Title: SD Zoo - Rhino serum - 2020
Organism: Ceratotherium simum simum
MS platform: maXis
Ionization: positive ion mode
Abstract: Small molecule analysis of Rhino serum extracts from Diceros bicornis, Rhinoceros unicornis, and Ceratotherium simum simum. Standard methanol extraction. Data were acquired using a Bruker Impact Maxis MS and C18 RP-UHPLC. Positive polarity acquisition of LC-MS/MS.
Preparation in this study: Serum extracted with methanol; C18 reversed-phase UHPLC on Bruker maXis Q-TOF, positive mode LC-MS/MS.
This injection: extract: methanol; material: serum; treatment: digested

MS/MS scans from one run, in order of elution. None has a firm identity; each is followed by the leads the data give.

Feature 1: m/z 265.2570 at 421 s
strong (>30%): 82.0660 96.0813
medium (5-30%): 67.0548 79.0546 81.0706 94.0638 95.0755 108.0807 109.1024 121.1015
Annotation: No confident match or formula.

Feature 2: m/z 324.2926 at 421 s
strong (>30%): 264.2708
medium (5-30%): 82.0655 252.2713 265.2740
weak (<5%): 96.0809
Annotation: Neutral losses: C2H4O2 to 264.2708. Small ions: 82.0655 C5H8N+.

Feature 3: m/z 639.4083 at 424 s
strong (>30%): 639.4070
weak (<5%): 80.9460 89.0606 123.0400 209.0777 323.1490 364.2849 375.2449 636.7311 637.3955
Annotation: Ion formula probably C33H60NaO10+. This scan alone may not settle the call.

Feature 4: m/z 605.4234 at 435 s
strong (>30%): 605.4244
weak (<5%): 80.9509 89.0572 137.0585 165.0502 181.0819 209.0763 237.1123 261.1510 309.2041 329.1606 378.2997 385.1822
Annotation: Ion formula probably C30H62NaO10+. This scan alone may not settle the call.

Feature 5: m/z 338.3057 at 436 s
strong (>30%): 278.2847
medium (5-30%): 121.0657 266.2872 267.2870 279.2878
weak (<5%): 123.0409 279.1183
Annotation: Neutral losses: C2H4O2 to 278.2847. Candidate ion formulas, none certain: C21H40NO2+ (36% of fragment height).

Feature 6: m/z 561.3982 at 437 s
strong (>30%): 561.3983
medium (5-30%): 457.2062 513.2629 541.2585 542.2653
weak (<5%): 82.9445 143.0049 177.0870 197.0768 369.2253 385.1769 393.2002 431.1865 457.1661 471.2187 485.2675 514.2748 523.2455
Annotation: Ion formula probably C28H58NaO9+.

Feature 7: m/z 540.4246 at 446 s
strong (>30%): 283.2648 340.3215 [C21H42NO2+] 540.4226 [precursor]
medium (5-30%): 102.0881 123.0403 123.1168 [C9H15+] 209.0806 [C11H13O4+] 284.2668 295.1543 [C16H23O5+] 341.3236 366.3363 [C23H44NO2+]
weak (<5%): 237.1113 [C13H17O4+] 267.0486 338.1683 513.2590
Annotation: C31H58NO6+; most likely C31H57NO6 as [M+H]+. No structure assigned. Estimated probability 0.80.
Candidates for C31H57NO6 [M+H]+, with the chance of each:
  CCCCCCCCCCCCCCCC(=O)OCCN1C(C)(C)CC(OC(=O)CCC(=O)O)CC1(C)C (in silico): 0.23
  not listed: 0.77

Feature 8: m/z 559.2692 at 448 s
strong (>30%): 457.2011 [C29H29O5+] 513.2634 [C33H37O5+] 514.2672 541.2589 [C34H37O6+]
medium (5-30%): 109.1005 [C8H13+] 137.0949 [C9H13O+] 415.1927 431.1846 [C27H27O5+] 439.1885 [C29H27O4+] 455.1816 [C29H27O5+] 458.2064 471.2197 485.2616 495.2529 [C33H35O4+] 499.2500 500.2523 515.2698 523.2512 542.2607
weak (<5%): 195.0997 203.1077 295.1420 371.1294 387.1617 417.1627 427.1935 432.1859 440.2014 469.2777 486.2746
Annotation: Ion formula probably C34H39O7+. Estimated probability 0.53.
Candidates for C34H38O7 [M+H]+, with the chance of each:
  CC1(C)CCCC2(C)C3=CC(=O)C(=O)C(=C4C(=O)C5C(C)(C)CCCC5(C)c5cc(O)c(O)cc54)C3=C(O)C(O)=C12: 0.22
  CC(=O)C1=C(O)C2(O)C(=O)C3=C(O)c4c(O)ccc(-c5ccc(C(C)C)cc5)c4CC3(C)CC2(C)C(C(C)C)C1=O: 0.06
  not listed: 0.72

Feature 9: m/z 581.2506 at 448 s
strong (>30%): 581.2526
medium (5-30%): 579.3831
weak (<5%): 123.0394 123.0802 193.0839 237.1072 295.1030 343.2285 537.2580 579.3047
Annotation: Neutral losses: CO2 to 537.2580. Small ions: 123.0802 C8H11O+.

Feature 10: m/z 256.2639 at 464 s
strong (>30%): 256.2628 [precursor]
medium (5-30%): 88.0740 102.0911 [C5H12NO+] 116.1062 [C6H14NO+]
weak (<5%): 186.1813
Annotation: [M+H]+ of C16H33NO; a weak lead is amylamine-C11:0, CCCCCCCCCCC(=O)NCCCCC or something close to it. Estimated probability 0.64.
Candidates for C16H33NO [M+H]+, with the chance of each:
  amylamine-C11:0, CCCCCCCCCCC(=O)NCCCCC: 0.35
  Palmitamide, CCCCCCCCCCCCCCCC(N)=O: 0.05
  N-tetradecylacetamide, CCCCCCCCCCCCCCNC(C)=O: 0.05
  not listed: 0.55

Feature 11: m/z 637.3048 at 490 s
strong (>30%): 337.0244 393.0869 [C15H23O8P2+] 525.1809 [C25H35O8P2+] 581.2432 [C29H43O8P2+] 582.2442 637.3054 [precursor]
medium (5-30%): 147.1171 [C11H15+] 239.0459 [C11H12O4P+] 338.0263 394.0882 469.1190 526.1826 583.2456
weak (<5%): 161.1339 295.1056
Annotation: Ion formula probably C33H51O8P2+. Estimated probability 0.58.
Candidates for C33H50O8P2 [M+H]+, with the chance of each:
  CC(C)(C)c1ccc(OP2(=O)OCC3(CO2)COP(=O)(Oc2ccc(C(C)(C)C)cc2C(C)(C)C)OC3)c(C(C)(C)C)c1: 0.47
  not listed: 0.53

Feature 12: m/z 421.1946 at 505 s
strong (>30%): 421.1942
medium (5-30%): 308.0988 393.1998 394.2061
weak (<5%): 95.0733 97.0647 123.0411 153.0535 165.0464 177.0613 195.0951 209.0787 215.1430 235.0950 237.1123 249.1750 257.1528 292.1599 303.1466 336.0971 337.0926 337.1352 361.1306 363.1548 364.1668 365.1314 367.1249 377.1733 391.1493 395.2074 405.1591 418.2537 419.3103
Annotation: Neutral losses: CO to 393.1998, C4H8 to 365.1314. Small ions: 97.0647 C6H9O+.

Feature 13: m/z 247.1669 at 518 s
strong (>30%): 124.0863 [C6H10N3+]
medium (5-30%): 107.0596 [C6H7N2+] 125.0897 148.0869 [C8H10N3+] 149.0914 165.1142
weak (<5%): 109.0653 189.1148
Annotation: Ion formula probably C12H19N6+. Estimated probability 0.74.

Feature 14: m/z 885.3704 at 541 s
strong (>30%): 119.0834 767.2889 807.3186 [C47H53O8P2+] 885.3681 [precursor]
medium (5-30%): 91.0535 [C7H7+] 120.0872 197.0766 235.1297 237.1079 255.1202 295.1535 [C16H23O5+] 323.1528 [C14H29O4P2+] 329.1559 369.1880 377.0496 423.2077 455.1017 495.1283 [C30H25O3P2+] 496.1383 555.3011 571.1623 611.2126 649.2158 650.2155 [C35H40O8P2+•] 689.2432 690.2502 729.2824 730.2983 768.2810 769.2860 808.3212 809.3333 [C47H55O8P2+]
weak (<5%): 196.0729 223.0948 [C12H15O4+] 281.1331 [C22H17+] 311.1523 [C13H29O4P2+]
Annotation: Ion formula probably C53H59O8P2+. Estimated probability 0.68.

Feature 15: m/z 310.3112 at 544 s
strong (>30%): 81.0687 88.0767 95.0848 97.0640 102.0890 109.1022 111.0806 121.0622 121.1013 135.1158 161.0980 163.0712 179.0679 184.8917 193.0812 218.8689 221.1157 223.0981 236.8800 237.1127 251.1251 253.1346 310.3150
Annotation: Ion formula probably C20H40NO+. This scan alone may not settle the call. Some main peaks are unassigned, so the spectrum may be mixed.
